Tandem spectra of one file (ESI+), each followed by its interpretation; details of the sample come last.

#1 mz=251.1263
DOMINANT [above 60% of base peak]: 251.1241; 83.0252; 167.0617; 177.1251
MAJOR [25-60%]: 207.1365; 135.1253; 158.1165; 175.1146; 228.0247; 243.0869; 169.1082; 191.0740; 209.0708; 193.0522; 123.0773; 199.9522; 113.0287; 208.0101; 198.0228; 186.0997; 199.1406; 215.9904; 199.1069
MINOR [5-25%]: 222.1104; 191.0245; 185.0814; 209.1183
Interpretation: Ion formula probably C12H20NaO4+. This scan alone may not settle the call. Much of the strong signal is not assigned to this ion. RT = 2.2 min

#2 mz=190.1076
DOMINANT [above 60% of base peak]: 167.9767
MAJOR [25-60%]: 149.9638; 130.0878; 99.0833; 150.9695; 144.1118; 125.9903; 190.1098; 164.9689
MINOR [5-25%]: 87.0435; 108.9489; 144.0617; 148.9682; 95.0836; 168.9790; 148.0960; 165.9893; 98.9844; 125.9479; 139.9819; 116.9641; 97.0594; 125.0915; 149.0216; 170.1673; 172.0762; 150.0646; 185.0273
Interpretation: Ion formula probably C8H16NO4+. Much of the strong signal is not assigned to this ion. RT = 2.2 min

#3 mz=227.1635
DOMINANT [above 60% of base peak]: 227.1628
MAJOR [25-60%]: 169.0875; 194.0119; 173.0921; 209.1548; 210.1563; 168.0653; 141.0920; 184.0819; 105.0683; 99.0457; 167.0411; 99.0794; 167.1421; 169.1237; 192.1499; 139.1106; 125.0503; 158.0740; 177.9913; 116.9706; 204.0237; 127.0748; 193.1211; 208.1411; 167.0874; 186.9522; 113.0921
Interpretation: Composition C13H23O3+; not identified further. This scan alone may not settle the call. Much of the strong signal is not assigned to this ion. RT = 2.2 min

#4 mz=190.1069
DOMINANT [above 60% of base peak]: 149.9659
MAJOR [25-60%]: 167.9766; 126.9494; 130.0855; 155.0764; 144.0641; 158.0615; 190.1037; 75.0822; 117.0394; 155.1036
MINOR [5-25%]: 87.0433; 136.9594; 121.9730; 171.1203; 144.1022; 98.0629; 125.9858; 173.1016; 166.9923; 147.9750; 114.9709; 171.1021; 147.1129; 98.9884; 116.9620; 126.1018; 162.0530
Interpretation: Ion formula probably C8H16NO4+. Much of the strong signal is not assigned to this ion. RT = 2.2 min

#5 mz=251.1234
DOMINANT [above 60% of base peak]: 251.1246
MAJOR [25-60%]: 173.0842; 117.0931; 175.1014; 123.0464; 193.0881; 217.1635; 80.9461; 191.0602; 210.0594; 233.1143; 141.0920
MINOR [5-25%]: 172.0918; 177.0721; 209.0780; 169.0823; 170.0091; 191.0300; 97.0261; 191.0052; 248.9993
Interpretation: No confident match or formula. RT = 2.2 min

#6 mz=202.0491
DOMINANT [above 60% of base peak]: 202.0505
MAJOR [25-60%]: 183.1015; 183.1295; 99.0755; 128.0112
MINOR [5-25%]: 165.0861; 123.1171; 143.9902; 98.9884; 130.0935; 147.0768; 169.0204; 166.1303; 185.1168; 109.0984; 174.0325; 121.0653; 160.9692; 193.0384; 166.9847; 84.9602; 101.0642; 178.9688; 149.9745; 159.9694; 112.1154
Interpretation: By mass alone: 121.0653 C8H9O+. RT = 2.2 min

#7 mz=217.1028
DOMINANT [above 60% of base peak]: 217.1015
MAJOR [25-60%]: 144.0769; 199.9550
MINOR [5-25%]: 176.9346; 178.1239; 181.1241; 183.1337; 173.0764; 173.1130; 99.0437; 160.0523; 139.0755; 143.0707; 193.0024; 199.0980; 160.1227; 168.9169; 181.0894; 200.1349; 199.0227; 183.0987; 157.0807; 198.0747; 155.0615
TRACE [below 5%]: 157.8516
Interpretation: Neutral losses: CO2 to 173.1130, C2H4O2 to 157.0807. RT = 2.3 min

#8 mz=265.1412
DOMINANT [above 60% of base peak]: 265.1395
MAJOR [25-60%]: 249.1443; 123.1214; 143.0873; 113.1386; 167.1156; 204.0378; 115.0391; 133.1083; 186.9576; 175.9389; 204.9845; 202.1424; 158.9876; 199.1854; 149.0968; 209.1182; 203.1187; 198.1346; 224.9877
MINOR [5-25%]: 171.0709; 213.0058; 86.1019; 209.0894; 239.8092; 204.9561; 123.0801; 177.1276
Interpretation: By mass alone: 115.0391 C5H7O3+. RT = 2.3 min

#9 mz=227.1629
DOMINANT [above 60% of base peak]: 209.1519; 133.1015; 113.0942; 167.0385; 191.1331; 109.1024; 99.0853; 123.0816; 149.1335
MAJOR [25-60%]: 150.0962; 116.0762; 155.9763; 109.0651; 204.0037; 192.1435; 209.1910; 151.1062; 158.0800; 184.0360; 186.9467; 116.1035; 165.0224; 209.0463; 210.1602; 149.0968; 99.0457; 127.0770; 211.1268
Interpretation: Neutral losses: H2O to 209.1519. RT = 2.3 min

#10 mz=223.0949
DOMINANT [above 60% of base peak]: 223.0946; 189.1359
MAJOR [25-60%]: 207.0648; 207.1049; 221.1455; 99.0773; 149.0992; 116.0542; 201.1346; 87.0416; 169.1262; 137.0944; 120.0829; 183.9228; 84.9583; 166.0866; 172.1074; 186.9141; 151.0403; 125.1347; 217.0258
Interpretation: Ion formula probably C10H16NaO4+. This scan alone may not settle the call. Much of the strong signal is not assigned to this ion. RT = 2.3 min

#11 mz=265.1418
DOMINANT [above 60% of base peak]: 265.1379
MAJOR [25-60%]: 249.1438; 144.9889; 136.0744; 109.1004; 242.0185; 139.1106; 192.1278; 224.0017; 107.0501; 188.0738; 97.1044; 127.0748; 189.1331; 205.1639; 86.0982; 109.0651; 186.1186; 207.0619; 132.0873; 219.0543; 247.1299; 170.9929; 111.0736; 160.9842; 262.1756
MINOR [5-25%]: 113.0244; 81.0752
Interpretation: Neutral losses: H2O to 247.1299. RT = 2.3 min

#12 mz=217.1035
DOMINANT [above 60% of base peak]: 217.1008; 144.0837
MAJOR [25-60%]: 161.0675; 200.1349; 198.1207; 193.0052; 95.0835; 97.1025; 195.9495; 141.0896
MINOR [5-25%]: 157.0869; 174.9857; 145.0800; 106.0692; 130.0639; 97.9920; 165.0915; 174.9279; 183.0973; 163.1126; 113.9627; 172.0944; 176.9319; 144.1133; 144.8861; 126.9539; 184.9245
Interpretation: Unassigned. RT = 2.3 min

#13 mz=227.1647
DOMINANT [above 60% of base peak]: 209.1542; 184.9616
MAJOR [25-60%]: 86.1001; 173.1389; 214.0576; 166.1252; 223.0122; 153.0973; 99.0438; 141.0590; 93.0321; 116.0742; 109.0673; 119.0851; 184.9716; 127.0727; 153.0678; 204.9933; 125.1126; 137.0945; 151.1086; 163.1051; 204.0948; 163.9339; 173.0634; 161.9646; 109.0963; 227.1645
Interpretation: Composition C13H23O3+; not identified further. Much of the strong signal is not assigned to this ion. RT = 2.4 min

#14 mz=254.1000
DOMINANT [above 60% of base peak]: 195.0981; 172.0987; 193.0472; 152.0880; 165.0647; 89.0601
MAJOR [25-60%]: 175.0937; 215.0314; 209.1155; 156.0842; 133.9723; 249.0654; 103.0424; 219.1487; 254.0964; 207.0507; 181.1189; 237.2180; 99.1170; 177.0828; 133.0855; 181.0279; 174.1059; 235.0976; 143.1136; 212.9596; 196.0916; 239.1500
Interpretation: By mass alone: 99.1170 C7H15+, 89.0601 C4H9O2+. RT = 2.4 min

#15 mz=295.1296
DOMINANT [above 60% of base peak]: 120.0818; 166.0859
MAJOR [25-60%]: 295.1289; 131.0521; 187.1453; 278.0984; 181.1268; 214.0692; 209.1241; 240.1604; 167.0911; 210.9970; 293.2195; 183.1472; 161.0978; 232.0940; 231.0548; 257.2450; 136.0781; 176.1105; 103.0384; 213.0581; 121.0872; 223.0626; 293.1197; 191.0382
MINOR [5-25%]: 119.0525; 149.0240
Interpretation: Tentatively Glutamylphenylalanine, NC(CCC(=O)NC(Cc1ccccc1)C(=O)O)C(=O)O or a related isomer (C14H18N2O5, [M+H]+). RT = 2.4 min

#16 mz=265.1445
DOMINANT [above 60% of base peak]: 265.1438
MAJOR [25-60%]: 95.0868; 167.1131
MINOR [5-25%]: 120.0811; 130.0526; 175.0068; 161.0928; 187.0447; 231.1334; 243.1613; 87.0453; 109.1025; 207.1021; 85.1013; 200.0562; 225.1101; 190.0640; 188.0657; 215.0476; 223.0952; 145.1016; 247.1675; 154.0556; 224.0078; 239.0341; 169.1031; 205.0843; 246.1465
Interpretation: By mass alone: 145.1016 C11H13+, 120.0811 C8H10N+, 85.1013 C6H13+. RT = 2.4 min

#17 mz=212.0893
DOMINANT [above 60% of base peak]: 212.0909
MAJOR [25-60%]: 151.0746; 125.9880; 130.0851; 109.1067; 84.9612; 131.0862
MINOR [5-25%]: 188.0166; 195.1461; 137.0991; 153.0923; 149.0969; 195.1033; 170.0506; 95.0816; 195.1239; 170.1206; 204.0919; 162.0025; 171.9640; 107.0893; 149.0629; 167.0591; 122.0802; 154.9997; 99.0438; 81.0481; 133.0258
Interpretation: Composition C8H15NNaO4+; not identified further. Another ion of the same compound would help confirm this. Much of the strong signal is not assigned to this ion. RT = 2.4 min

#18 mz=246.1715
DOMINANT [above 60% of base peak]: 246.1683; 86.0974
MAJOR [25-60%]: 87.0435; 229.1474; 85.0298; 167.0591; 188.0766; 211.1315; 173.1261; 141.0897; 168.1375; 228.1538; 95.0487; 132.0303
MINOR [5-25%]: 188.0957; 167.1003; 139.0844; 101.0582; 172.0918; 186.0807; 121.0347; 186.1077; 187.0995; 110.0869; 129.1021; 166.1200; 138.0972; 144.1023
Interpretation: Ion formula probably C12H24NO4+. This scan alone may not settle the call. RT = 2.4 min

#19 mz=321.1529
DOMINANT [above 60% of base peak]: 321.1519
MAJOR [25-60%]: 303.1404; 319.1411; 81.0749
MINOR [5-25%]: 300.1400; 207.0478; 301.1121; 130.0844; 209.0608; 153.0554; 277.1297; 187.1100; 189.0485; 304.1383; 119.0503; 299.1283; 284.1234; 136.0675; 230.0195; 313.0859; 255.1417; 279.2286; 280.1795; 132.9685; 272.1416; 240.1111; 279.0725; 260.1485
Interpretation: By mass alone: 153.0554 C8H9O3+. RT = 2.4 min

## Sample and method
Sample origin: Homo sapiens
Instrument: maXis
Preparation in this study: Swab samples extracted and analysed by LC-MS/MS on a maXis QTOF instrument; samples run in 96-well plates.
Run details: material: skin of right hand
Study: Amazon skin and environmental samples
